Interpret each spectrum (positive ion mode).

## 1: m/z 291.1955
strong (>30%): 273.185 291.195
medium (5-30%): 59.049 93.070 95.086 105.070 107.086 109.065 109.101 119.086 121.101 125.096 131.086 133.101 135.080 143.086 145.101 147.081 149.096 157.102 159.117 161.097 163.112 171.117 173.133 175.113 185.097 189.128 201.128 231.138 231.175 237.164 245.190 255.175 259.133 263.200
Ion formula C18H27O3+; adduct and structure open. This scan alone may not settle the call. Retention time: 996 s.
Assigned peaks: 59.049 C3H7O+; 93.070 C7H9+ (C11H18O3 lost); 95.086 C7H11+ (C11H16O3 lost); 105.070 C8H9+ (C10H18O3 lost); 107.086 C8H11+ (C10H16O3 lost); 109.065 C7H9O+ (C11H18O2 lost); 109.101 C8H13+ (C10H14O3 lost); 119.086 C9H11+ (C9H16O3 lost); 125.096 C8H13O+ (C10H14O2 lost); 131.086 C10H11+ (C8H16O3 lost); 133.101 C10H13+ (C8H14O3 lost); 135.080 C9H11O+ (C9H16O2 lost); 143.086 C11H11+ (C7H16O3 lost); 145.101 C11H13+ (C7H14O3 lost); 147.081 C10H11O+ (C8H16O2 lost); 149.096 C10H13O+ (C8H14O2 lost); 157.102 C12H13+ (C6H14O3 lost); 159.117 C12H15+ (C6H12O3 lost); 161.097 C11H13O+ (C7H14O2 lost); 163.112 C11H15O+ (C7H12O2 lost); 171.117 C13H15+ (C5H12O3 lost); 173.133 C13H17+ (C5H10O3 lost); 175.113 C12H15O+ (C6H12O2 lost); 189.128 C13H17O+ (C5H10O2 lost); 201.128 C14H17O+ (C4H10O2 lost); 231.138 C15H19O2+ (C3H8O lost); 231.175 C16H23O+ (C2H4O2 lost); 237.164 C18H21+ (3 H2O lost); 245.190 C17H25O+ (CH2O2 lost); 255.175 C18H23O+ (2 H2O lost); 263.200 C17H27O2+ (CO lost); 273.185 C18H25O2+ (H2O lost); 291.195 C18H27O3+ (precursor)

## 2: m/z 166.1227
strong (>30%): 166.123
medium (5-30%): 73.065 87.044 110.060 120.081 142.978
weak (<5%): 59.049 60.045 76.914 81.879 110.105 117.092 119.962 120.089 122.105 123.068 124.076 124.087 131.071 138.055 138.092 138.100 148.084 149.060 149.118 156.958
Tentative composition C10H16NO+. Retention time: 999 s.
Assigned peaks: 59.049 C3H7O+ (C7H9N lost); 60.045 C2H6NO+ (C8H10 lost); 73.065 C4H9O+ (C6H7N lost); 110.060 C6H8NO+ (C4H8 lost); 120.081 C8H10N+ (C2H6O lost); 123.068 C7H9NO+•; 124.076 C7H10NO+ (C3H6 lost); 138.092 C8H12NO+ (C2H4 lost); 166.123 C10H16NO+ (precursor)

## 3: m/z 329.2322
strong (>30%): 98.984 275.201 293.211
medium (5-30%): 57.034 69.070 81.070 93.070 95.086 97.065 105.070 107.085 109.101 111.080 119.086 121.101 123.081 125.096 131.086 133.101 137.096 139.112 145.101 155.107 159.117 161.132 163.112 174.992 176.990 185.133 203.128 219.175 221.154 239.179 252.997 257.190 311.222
Ion formula C18H33O5+; adduct and structure open. Retention time: 984 s.
Assigned peaks: 57.034 C3H5O+; 69.070 C5H9+; 81.070 C6H9+; 93.070 C7H9+; 95.086 C7H11+; 97.065 C6H9O+; 105.070 C8H9+; 107.085 C8H11+; 109.101 C8H13+; 111.080 C7H11O+; 119.086 C9H11+; 123.081 C8H11O+; 125.096 C8H13O+; 131.086 C10H11+ (C8H22O5 lost); 133.101 C10H13+ (C8H20O5 lost); 137.096 C9H13O+ (C9H20O4 lost); 139.112 C9H15O+ (C9H18O4 lost); 145.101 C11H13+ (C7H20O5 lost); 155.107 C9H15O2+ (C9H18O3 lost); 159.117 C12H15+ (C6H18O5 lost); 161.132 C12H17+ (C6H16O5 lost); 163.112 C11H15O+ (C7H18O4 lost); 203.128 C10H19O4+ (C8H14O lost); 219.175 C15H23O+ (C3H10O4 lost); 239.179 C18H23+ (H10O5 lost); 257.190 C18H25O+ (H8O4 lost); 275.201 C18H27O2+ (3 H2O lost); 293.211 C18H29O3+ (2 H2O lost); 311.222 C18H31O4+ (H2O lost)

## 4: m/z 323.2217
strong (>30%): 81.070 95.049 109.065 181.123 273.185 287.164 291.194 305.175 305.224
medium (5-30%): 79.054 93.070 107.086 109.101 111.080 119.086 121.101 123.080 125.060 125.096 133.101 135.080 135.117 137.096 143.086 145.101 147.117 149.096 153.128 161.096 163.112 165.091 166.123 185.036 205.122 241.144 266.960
Tentative composition C19H31O4+. Another ion of the same compound would help confirm this. Retention time: 995 s.
Assigned peaks: 79.054 C6H7+; 81.070 C6H9+; 93.070 C7H9+; 95.049 C6H7O+; 107.086 C8H11+; 109.065 C7H9O+; 109.101 C8H13+; 111.080 C7H11O+; 119.086 C9H11+; 123.080 C8H11O+; 125.060 C7H9O2+ (C12H22O2 lost); 125.096 C8H13O+ (C11H18O3 lost); 133.101 C10H13+ (C9H18O4 lost); 135.080 C9H11O+ (C10H20O3 lost); 135.117 C10H15+ (C9H16O4 lost); 137.096 C9H13O+ (C10H18O3 lost); 143.086 C11H11+ (C8H20O4 lost); 145.101 C11H13+ (C8H18O4 lost); 147.117 C11H15+ (C8H16O4 lost); 149.096 C10H13O+ (C9H18O3 lost); 153.128 C10H17O+ (C9H14O3 lost); 161.096 C11H13O+ (C8H18O3 lost); 163.112 C11H15O+ (C8H16O3 lost); 165.091 C10H13O2+ (C9H18O2 lost); 181.123 C11H17O2+ (C8H14O2 lost); 205.122 C13H17O2+ (C6H14O2 lost); 241.144 C13H21O4+ (C6H10 lost); 273.185 C18H25O2+ (CH6O2 lost)

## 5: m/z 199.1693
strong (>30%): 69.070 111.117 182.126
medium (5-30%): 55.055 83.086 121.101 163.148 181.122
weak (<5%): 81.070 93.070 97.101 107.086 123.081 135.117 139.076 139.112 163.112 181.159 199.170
Likely formula C12H22O2 ([M+H]+, ion C12H23O2+). Much of the strong signal is not assigned to this ion. Retention time: 1001 s.

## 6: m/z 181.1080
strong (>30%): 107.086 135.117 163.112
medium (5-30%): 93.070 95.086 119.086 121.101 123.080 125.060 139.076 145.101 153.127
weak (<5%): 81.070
Small ions: 139.076 C8H11O2+, 135.117 C10H15+, 125.060 C7H9O2+, 123.080 C8H11O+, 119.086 C9H11+, 107.086 C8H11+. No confident formula. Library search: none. Retention time: 991 s.

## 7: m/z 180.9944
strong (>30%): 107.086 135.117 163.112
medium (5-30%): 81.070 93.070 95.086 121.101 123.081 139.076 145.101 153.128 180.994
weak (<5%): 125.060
No confident formula. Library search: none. Retention time: 990 s.

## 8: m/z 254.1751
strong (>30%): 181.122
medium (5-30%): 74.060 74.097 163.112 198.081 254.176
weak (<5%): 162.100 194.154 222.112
Likely formula C14H23NO3 ([M+H]+, ion C14H24NO3+). Retention time: 990 s.
Assigned peaks: 74.060 C3H8NO+ (C11H16O2 lost); 74.097 C4H12N+ (C10H12O3 lost); 163.112 C11H15O+ (C3H9NO2 lost); 181.122 C11H17O2+ (C3H7NO lost); 194.154 C12H20NO+ (C2H4O2 lost); 254.176 C14H24NO3+ (precursor)

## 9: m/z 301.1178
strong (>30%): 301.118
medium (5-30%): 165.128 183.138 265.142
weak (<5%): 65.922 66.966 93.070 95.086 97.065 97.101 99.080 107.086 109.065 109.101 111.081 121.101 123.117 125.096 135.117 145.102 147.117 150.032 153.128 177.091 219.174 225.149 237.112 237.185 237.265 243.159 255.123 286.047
Likely formula C13H23ClO4 ([M+Na]+, ion C13H23ClNaO4+). Retention time: 1004 s.
Assigned peaks: 93.070 C7H9+; 95.086 C7H11+; 97.065 C6H9O+; 97.101 C7H13+; 99.080 C6H11O+; 107.086 C8H11+ (C5H12ClNaO4 lost); 109.065 C7H9O+ (C6H14ClNaO3 lost); 109.101 C8H13+ (C5H10ClNaO4 lost); 111.081 C7H11O+ (C6H12ClNaO3 lost); 123.117 C9H15+ (C4H8ClNaO4 lost); 125.096 C8H13O+ (C5H10ClNaO3 lost); 135.117 C10H15+ (C3H8ClNaO4 lost); 145.102 C11H13+ (C2H10ClNaO4 lost); 147.117 C11H15+ (C2H8ClNaO4 lost); 153.128 C10H17O+ (C3H6ClNaO3 lost); 165.128 C11H17O+ (C2H6ClNaO3 lost); 183.138 C11H19O2+ (C2H4ClNaO2 lost); 225.149 C13H21O3+ (H2ClNaO lost); 243.159 C13H23O4+ (ClNa lost); 265.142 C13H22NaO4+ (HCl lost); 301.118 C13H23ClNaO4+ (precursor)

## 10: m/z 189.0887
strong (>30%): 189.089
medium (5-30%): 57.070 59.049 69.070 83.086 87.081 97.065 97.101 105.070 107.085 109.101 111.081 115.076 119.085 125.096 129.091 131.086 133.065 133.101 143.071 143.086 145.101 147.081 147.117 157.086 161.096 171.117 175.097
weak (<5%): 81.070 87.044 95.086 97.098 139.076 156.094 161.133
Ion formula C10H14NaO2+; adduct and structure open. Another ion of the same compound would help confirm this. Retention time: 981 s.
Assigned peaks: 57.070 C4H9+ (C6H5NaO2 lost); 59.049 C3H7O+ (C7H7NaO lost); 69.070 C5H9+ (C5H5NaO2 lost); 81.070 C6H9+ (C4H5NaO2 lost); 83.086 C6H11+ (C4H3NaO2 lost); 87.044 C4H7O2+ (C6H7Na lost); 87.081 C5H11O+ (C5H3NaO lost); 95.086 C7H11+ (C3H3NaO2 lost); 97.065 C6H9O+ (C4H5NaO lost); 97.101 C7H13+ (C3HNaO2 lost); 105.070 C8H9+ (C2H5NaO2 lost); 107.085 C8H11+ (C2H3NaO2 lost); 109.101 C8H13+ (C2HNaO2 lost); 111.081 C7H11O+ (C3H3NaO lost); 115.076 C6H11O2+ (C4H3Na lost); 119.085 C9H11+ (CH3NaO2 lost); 125.096 C8H13O+ (C2HNaO lost); 129.091 C7H13O2+ (C3HNa lost); 131.086 C10H11+ (H3NaO2 lost); 133.065 C9H9O+ (CH5NaO lost); 139.076 C8H11O2+ (C2H3Na lost); 147.081 C10H11O+ (H3NaO lost); 189.089 C10H14NaO2+ (precursor)

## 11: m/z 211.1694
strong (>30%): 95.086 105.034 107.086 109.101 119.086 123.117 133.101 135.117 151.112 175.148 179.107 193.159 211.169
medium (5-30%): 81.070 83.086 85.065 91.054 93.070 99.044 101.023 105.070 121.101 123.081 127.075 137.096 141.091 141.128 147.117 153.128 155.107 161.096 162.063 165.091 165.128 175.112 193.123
Likely formula C13H22O2 ([M+H]+, ion C13H23O2+). Retention time: 998 s.
Assigned peaks: 81.070 C6H9+ (C7H14O2 lost); 83.086 C6H11+ (C7H12O2 lost); 85.065 C5H9O+ (C8H14O lost); 91.054 C7H7+ (C6H16O2 lost); 93.070 C7H9+ (C6H14O2 lost); 95.086 C7H11+ (C6H12O2 lost); 99.044 C5H7O2+ (C8H16 lost); 105.070 C8H9+ (C5H14O2 lost); 107.086 C8H11+ (C5H12O2 lost); 109.101 C8H13+ (C5H10O2 lost); 123.081 C8H11O+ (C5H12O lost); 123.117 C9H15+ (C4H8O2 lost); 127.075 C7H11O2+ (C6H12 lost); 133.101 C10H13+ (C3H10O2 lost); 135.117 C10H15+ (C3H8O2 lost); 137.096 C9H13O+ (C4H10O lost); 141.091 C8H13O2+ (C5H10 lost); 141.128 C9H17O+ (C4H6O lost); 147.117 C11H15+ (C2H8O2 lost); 151.112 C10H15O+ (C3H8O lost); 153.128 C10H17O+ (C3H6O lost); 155.107 C9H15O2+ (C4H8 lost); 165.128 C11H17O+ (C2H6O lost); 175.148 C13H19+ (2 H2O lost); 193.159 C13H21O+ (H2O lost); 211.169 C13H23O2+ (precursor)

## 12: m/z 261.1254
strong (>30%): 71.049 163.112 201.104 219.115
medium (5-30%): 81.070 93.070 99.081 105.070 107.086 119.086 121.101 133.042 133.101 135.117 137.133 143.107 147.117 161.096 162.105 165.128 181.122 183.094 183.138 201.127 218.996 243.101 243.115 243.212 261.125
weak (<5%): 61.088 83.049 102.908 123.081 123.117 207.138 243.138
Losses from the precursor: C2H2O to 219.115, C2H4O2 to 201.104. Tentative formulas, best first: C12H22O4P+ 0.77; C13H22ClO3+ 0.11. If right, neutral C12H21O4P, [M+H]+. Under C12H22O4P+: fragment formulas: 243.115 C12H20O3P+, 219.115 C10H20O3P+, 165.128 C11H17O+, 163.112 C11H15O+, 161.096 C11H13O+, 147.117 C11H15+, 137.133 C10H17+, 135.117 C10H15+, 133.101 C10H13+, 123.117 C9H15+, 123.081 C8H11O+, 119.086 C9H11+, 107.086 C8H11+, 105.070 C8H9+, 99.081 C6H11O+, 93.070 C7H9+, 83.049 C5H7O+, 81.070 C6H9+, 71.049 C4H7O+. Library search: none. Retention time: 991 s.

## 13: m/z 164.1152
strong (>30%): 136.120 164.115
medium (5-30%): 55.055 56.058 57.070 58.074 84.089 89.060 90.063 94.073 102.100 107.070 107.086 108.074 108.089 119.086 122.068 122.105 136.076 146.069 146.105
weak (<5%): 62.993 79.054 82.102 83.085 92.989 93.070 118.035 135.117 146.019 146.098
Tentative composition C11H15O+. What was isolated is the M+1 isotope of that ion. Retention time: 992 s.

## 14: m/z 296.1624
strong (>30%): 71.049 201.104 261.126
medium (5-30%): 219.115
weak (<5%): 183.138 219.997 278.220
Likely formula C13H23ClO4 ([M+NH4]+, ion C13H27ClNO4+). Another ion of the same compound would help confirm this. Retention time: 999 s.
Assigned peaks: 71.049 C4H7O+; 183.138 C11H19O2+ (C2H8ClNO2 lost); 201.104 C11H18ClO+ (C2H9NO3 lost); 219.115 C11H20ClO2+ (C2H7NO2 lost); 261.126 C13H22ClO3+ (H2O + NH3 lost)

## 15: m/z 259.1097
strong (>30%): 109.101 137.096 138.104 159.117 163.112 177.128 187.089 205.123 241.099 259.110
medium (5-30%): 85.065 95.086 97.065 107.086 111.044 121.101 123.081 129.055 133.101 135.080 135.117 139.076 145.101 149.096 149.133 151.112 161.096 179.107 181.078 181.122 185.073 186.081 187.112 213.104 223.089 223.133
Tentative composition C13H20ClO3+. Retention time: 985 s.
Assigned peaks: 85.065 C5H9O+ (C8H11ClO2 lost); 95.086 C7H11+ (C6H9ClO3 lost); 97.065 C6H9O+ (C7H11ClO2 lost); 107.086 C8H11+ (C5H9ClO3 lost); 109.101 C8H13+ (C5H7ClO3 lost); 111.044 C6H7O2+ (C7H13ClO lost); 123.081 C8H11O+ (C5H9ClO2 lost); 129.055 C6H9O3+ (C7H11Cl lost); 133.101 C10H13+ (C3H7ClO3 lost); 135.080 C9H11O+ (C4H9ClO2 lost); 135.117 C10H15+ (C3H5ClO3 lost); 137.096 C9H13O+ (C4H7ClO2 lost); 139.076 C8H11O2+ (C5H9ClO lost); 145.101 C11H13+ (C2H7ClO3 lost); 149.096 C10H13O+ (C3H7ClO2 lost); 149.133 C11H17+ (C2H3ClO3 lost); 151.112 C10H15O+ (C3H5ClO2 lost); 159.117 C12H15+ (CH5ClO3 lost); 161.096 C11H13O+ (C2H7ClO2 lost); 163.112 C11H15O+ (C2H5ClO2 lost); 177.128 C12H17O+ (CH3ClO2 lost); 179.107 C11H15O2+ (C2H5ClO lost); 181.078 C11H14Cl+ (C2H6O3 lost); 181.122 C11H17O2+ (C2H3ClO lost); 185.073 C10H14ClO+ (C3H6O2 lost); 187.089 C10H16ClO+ (C3H4O2 lost); 187.112 C13H15O+ (H5ClO2 lost); 205.123 C13H17O2+ (H3ClO lost); 213.104 C12H18ClO+ (CH2O2 lost); 223.089 C13H16ClO+ (2 H2O lost); 223.133 C13H19O3+ (HCl lost); 241.099 C13H18ClO2+ (H2O lost); 259.110 C13H20ClO3+ (precursor)

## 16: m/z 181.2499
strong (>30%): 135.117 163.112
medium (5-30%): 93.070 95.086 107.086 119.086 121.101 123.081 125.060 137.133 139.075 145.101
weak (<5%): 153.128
No confident formula. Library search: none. Retention time: 990 s.

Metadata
Listed for the study as a whole: Synechococcus, environmental samples
Acquired on: Q Exactive HF
Preparation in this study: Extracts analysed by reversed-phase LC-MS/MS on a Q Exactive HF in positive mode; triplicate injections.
Material: algae extract
Method: positive mode LC-MS/MS, Q Exactive HF
Project: DOM Interlab-LCMS 2021 - Lab24
